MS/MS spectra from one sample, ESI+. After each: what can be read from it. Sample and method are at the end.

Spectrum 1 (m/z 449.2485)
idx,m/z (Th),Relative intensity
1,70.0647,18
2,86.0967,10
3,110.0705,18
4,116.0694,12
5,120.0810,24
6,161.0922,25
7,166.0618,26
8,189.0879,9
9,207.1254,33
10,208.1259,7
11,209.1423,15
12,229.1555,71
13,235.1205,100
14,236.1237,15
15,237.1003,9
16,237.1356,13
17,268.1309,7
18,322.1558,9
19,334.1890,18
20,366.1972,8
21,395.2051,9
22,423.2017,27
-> Likely magnesium adduct ion: MgC17H37N4O8+. Retention 211 s.

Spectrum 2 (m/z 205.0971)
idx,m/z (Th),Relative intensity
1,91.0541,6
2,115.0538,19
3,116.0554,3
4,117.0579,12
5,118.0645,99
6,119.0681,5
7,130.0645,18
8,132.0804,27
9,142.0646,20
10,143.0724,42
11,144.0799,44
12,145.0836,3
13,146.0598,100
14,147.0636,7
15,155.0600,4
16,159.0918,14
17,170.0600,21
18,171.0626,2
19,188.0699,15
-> Precursor loses NH3 to 188.0699, H2O + NH3 to 170.0600, CH2O2 to 159.0918, C2H5NO2 to 130.0645. [M+H]+ of C11H12N2O2, probably Tryptophan, NC(Cc1c[nH]c2ccccc12)C(=O)O. Class: Indoles and derivatives. Retention 55 s.
Possible structures for C11H12N2O2 [M+H]+ (probability): 0.72 Tryptophan, NC(Cc1c[nH]c2ccccc12)C(=O)O | 0.28 other

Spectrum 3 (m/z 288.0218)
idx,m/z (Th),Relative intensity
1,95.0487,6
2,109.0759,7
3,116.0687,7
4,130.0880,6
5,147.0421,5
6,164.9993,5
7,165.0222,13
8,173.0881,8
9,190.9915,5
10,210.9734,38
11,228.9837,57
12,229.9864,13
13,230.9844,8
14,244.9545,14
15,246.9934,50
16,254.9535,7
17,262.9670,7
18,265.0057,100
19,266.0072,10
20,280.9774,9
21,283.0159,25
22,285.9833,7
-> Likely metal adduct ion. Retention 50 s.

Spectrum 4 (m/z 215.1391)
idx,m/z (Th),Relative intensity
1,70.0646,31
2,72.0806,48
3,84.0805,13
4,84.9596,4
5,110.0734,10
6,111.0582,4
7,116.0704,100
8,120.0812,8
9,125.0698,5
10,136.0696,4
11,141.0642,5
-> [M+H]+ of C10H18N2O3; probably Valylproline, CC(C)C(N)C(=O)N1CCCC1C(=O)O or a near isomer. Class: Carboxylic acids and derivatives. Retention 25 s.
Possible structures for C10H18N2O3 [M+H]+ (probability): 0.74 Valylproline, CC(C)C(N)C(=O)N1CCCC1C(=O)O | 0.26 other

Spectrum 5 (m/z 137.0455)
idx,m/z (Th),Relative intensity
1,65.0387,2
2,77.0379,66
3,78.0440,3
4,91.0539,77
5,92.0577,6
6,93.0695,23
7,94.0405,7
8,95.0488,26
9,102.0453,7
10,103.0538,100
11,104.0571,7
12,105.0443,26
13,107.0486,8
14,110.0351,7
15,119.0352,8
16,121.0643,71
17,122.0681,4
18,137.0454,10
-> Composition C5H5N4O+; not identified further. Much of the strong signal is not assigned to this ion. Retention 19 s.

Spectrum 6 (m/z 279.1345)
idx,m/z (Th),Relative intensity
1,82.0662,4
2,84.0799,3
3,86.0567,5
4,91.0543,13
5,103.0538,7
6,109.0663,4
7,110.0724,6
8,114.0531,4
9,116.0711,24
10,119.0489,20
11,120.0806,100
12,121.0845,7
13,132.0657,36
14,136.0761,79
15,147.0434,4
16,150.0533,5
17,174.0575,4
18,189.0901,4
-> [M+H]+ of C14H18N2O4; a weak lead is tyrosyl-proline, NC(Cc1ccc(O)cc1)C(=O)N1CCCC1C(=O)O or something close to it. Class: Carboxylic acids and derivatives. Retention 41 s.
Possible structures for C14H18N2O4 [M+H]+ (probability): 0.66 tyrosyl-proline, NC(Cc1ccc(O)cc1)C(=O)N1CCCC1C(=O)O | 0.04 NC(Cc1ccccc1)C(=O)N1CC(O)CC1C(=O)O | 0.30 other

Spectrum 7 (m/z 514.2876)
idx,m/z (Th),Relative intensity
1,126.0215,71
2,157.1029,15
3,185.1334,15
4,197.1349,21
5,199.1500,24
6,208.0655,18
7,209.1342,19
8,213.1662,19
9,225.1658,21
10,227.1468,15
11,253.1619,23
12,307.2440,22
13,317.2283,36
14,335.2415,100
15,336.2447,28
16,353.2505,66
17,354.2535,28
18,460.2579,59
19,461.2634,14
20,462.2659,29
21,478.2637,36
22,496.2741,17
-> Precursor loses H2O to 496.2741, 2 H2O to 478.2637, 3 H2O to 460.2579. [M+H]+ of C26H43NO7S; best candidate, uncertain: 7-oxo-taurodeoxycholate, CC(CCC(=O)NCCS(=O)(=O)O)C1CCC2C3C(=O)CC4CC(O)CCC4(C)C3CC(O)C12C. Class: Steroids and steroid derivatives. Retention 250 s.
Possible structures for C26H43NO7S [M+H]+ (probability): 0.69 7-oxo-taurodeoxycholate, CC(CCC(=O)NCCS(=O)(=O)O)C1CCC2C3C(=O)CC4CC(O)CCC4(C)C3CC(O)C12C | 0.31 other

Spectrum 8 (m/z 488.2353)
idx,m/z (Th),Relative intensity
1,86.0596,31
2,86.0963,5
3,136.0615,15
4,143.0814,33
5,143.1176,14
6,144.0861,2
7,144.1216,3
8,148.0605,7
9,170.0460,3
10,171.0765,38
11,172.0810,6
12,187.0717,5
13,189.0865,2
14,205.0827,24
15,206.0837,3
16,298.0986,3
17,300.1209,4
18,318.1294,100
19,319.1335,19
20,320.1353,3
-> [M+H]+ of C20H33N5O9; a weak lead is CC(C)CC(NC(=O)CN)C(=O)N1CC(O)CC1C(=O)NCC(=O)NC(CCC(=O)O)C(=O)O or something close to it. Retention 64 s.
Possible structures for C20H33N5O9 [M+H]+ (probability): 0.31 CC(C)CC(NC(=O)CN)C(=O)N1CC(O)CC1C(=O)NCC(=O)NC(CCC(=O)O)C(=O)O | 0.04 CCC(C)C(NC(=O)CN)C(=O)N1CC(O)CC1C(=O)NCC(=O)NC(CCC(=O)O)C(=O)O (in silico) | 0.65 other

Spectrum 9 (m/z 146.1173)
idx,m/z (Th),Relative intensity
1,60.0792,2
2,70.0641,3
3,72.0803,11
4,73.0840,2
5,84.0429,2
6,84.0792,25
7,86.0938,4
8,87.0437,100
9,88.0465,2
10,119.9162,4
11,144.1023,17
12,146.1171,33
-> Precursor loses C3H9N to 87.0437. [M]+ of C7H16NO2; best candidate, uncertain: Acetylcholine, CC(=O)OCC[N+](C)(C)C. Retention 14 s.
Possible structures for C7H16NO2 [M]+ (probability): 0.57 Acetylcholine, CC(=O)OCC[N+](C)(C)C | 0.09 Deoxycarnitine, C[N+](C)(C)CCCC(=O)O | 0.34 other

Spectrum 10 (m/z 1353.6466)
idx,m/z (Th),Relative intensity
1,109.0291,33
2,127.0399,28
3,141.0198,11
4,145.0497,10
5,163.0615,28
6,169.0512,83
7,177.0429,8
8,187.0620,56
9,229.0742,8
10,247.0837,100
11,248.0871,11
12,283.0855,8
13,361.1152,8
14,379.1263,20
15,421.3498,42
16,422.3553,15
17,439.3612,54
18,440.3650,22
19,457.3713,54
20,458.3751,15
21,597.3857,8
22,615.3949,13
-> Ion C63H101O31+, likely [M+H]+ of C63H100O31; structure open. Class: Organooxygen compounds. Retention 258 s.
Possible structures for C63H100O31 [M+H]+ (probability): 0.07 CC(=O)OCC1OC(OC2C(O)COC(OC3C(O)C(C)(C)CC4C5=CCC6C7(C)CCC(OC8OC(C(=O)O)C(O)C(O)C8OC8OC(CO)C(O)C(O)C8OC8OC(CO)C(O)C(O)C8O)C(C)(CO)C7CCC6(C)C5(C)CCC43C)C2O)C(O)C(O)C1OC(C)=O (in silico) | 0.05 CC(=O)OCC1OC(OC2C(O)COC(OC3C(O)C(C)(C)CC4C5=CCC6C7(C)CCC(OC8OC(C(=O)O)C(O)C(O)C8OC8OC(CO)C(O)C(O)C8OC8OC(CO)C(O)C(O)C8O)C(C)(CO)C7CCC6(C)C5(C)CCC43C)C2O)C(O)C(OC(C)=O)C1O (in silico) | 0.88 other

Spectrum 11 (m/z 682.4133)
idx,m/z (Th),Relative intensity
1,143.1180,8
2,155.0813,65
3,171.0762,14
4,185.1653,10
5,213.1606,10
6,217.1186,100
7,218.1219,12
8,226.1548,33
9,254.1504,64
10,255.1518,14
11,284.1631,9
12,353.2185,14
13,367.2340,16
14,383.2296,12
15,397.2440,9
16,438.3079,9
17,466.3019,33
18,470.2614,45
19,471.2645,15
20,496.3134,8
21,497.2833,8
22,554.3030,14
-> Tentative composition C32H56N7O9+. Retention 195 s.

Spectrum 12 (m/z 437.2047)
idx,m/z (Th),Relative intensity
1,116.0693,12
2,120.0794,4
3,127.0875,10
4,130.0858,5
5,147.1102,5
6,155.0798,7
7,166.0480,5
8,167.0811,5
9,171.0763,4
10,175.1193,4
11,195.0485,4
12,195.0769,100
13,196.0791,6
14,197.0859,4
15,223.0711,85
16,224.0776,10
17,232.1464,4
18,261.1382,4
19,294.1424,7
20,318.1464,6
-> Tentative composition C20H29N4O7+. Retention 124 s.

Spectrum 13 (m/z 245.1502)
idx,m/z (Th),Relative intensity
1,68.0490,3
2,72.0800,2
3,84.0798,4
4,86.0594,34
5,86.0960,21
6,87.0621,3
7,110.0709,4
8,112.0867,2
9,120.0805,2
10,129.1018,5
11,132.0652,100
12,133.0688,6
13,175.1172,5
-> [M+H]+ of C11H20N2O4; a weak lead is CC(C)CC(N)C(=O)N1CC(O)CC1C(=O)O or something close to it. Class: Carboxylic acids and derivatives. Retention 26 s.
Possible structures for C11H20N2O4 [M+H]+ (probability): 0.68 CC(C)CC(N)C(=O)N1CC(O)CC1C(=O)O | 0.13 isoleucyl-hydroxyproline, CCC(C)C(N)C(=O)N1CC(O)CC1C(=O)O | 0.19 other

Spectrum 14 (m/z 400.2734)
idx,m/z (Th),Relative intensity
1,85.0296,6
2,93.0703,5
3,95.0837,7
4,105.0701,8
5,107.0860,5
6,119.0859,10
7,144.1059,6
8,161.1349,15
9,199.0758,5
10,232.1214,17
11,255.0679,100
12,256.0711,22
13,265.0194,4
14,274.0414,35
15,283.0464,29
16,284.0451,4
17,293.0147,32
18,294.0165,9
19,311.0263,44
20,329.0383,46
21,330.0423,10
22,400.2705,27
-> Tentative composition C21H38NO6+. This scan alone may not settle the call. Much of the strong signal is not assigned to this ion. Retention 233 s.

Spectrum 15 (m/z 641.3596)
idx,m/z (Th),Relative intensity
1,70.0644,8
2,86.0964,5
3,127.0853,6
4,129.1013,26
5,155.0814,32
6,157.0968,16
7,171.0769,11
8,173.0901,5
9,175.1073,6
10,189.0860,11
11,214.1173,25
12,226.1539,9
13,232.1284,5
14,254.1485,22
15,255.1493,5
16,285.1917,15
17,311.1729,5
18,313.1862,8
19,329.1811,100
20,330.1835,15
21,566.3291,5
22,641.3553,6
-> [M+H]+ of C28H48N8O9; a weak lead is CC(C)C(NC(=O)CN)C(=O)NCC(=O)NC(C(=O)N1CCCC1C(=O)NCC(=O)NC(C(=O)NCC(=O)O)C(C)C)C(C)C or something close to it. Class: Polypeptides. Retention 184 s.
Possible structures for C28H48N8O9 [M+H]+ (probability): 0.58 CC(C)C(NC(=O)CN)C(=O)NCC(=O)NC(C(=O)N1CCCC1C(=O)NCC(=O)NC(C(=O)NCC(=O)O)C(C)C)C(C)C | 0.42 other

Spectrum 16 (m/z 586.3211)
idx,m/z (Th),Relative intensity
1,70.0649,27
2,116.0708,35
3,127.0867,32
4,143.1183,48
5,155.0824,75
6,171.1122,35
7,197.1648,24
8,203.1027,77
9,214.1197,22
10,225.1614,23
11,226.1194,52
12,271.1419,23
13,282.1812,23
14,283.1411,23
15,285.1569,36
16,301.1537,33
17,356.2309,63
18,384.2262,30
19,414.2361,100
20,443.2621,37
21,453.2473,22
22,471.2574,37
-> Tentative composition C25H44N7O9+. This scan alone may not settle the call. Retention 170 s.

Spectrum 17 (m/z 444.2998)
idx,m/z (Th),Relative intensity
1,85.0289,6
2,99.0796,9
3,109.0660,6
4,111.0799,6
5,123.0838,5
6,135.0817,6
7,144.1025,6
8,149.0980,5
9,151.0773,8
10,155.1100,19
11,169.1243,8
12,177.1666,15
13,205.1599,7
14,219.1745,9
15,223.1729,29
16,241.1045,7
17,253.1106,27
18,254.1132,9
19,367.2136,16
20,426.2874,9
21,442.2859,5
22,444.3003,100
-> Precursor loses H2O to 426.2874. Tentative composition C23H42NO7+. This scan alone may not settle the call. Retention 247 s.

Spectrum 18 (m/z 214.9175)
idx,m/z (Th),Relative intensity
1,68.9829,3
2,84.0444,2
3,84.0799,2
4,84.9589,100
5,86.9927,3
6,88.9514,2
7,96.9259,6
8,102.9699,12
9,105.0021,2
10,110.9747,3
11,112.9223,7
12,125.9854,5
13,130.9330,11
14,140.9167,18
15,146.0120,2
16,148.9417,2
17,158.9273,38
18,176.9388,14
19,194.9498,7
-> Likely inorganic or metal-containing ion. Retention 13 s.

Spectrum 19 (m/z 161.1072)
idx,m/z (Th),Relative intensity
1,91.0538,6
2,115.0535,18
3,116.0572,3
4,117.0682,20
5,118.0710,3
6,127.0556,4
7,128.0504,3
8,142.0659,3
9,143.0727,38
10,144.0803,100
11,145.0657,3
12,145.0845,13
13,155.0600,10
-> Precursor loses NH3 to 144.0803. [M+H]+ of C10H12N2, probably Tryptamine, NCCc1c[nH]c2ccccc12. Class: Indoles and derivatives. Retention 69 s.
Possible structures for C10H12N2 [M+H]+ (probability): 0.83 Tryptamine, NCCc1c[nH]c2ccccc12 | 0.17 other

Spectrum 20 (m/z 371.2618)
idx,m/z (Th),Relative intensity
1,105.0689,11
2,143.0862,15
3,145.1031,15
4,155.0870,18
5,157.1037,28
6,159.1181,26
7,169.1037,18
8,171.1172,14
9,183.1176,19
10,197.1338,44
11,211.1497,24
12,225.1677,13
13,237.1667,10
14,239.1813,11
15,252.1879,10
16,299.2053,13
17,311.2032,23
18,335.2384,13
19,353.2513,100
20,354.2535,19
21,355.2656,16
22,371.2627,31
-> Precursor loses H2O to 353.2513, 2 H2O to 335.2384. Ion C24H35O3+, likely [M+H-2H2O]+ of C24H38O5; structure open. Retention 264 s.
Possible structures for C24H38O5 [M+H-2H2O]+ (probability): 0.12 CC(CCC(=O)O)C1CCC2C3C(=CC(O)C12C)C1(C)CCC(O)CC1CC3O | 0.10 CC(CCC(=O)O)C1CCC2C3C(=O)C(O)C4CC(O)CCC4(C)C3CCC12C | 0.03 CC(CCC(=O)O)C1CCC2C3C(O)C=C4CC(O)CCC4(C)C3C(O)CC12C | 0.75 other

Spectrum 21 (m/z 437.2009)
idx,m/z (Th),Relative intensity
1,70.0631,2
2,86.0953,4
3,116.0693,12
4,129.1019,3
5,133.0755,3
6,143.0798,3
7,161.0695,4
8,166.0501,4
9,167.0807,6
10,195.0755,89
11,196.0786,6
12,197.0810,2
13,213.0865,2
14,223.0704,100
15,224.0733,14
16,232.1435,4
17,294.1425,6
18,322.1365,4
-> Tentative composition C20H29N4O7+. Retention 152 s.

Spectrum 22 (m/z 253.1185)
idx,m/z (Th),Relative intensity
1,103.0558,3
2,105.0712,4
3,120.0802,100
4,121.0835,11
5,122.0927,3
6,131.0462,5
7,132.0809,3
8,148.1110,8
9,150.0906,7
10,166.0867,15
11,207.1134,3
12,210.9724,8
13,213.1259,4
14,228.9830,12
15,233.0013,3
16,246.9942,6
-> [M+H]+ of C12H16N2O4; a weak lead is Ser-phe, NC(CO)C(=O)NC(Cc1ccccc1)C(=O)O or something close to it. Class: Carboxylic acids and derivatives. Retention 50 s.
Possible structures for C12H16N2O4 [M+H]+ (probability): 0.65 Ser-phe, NC(CO)C(=O)NC(Cc1ccccc1)C(=O)O | 0.35 other

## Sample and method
Organism: Acinonyx jubatus
Acquired on: maXis
Health: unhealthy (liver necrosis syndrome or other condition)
Material: feces
Project: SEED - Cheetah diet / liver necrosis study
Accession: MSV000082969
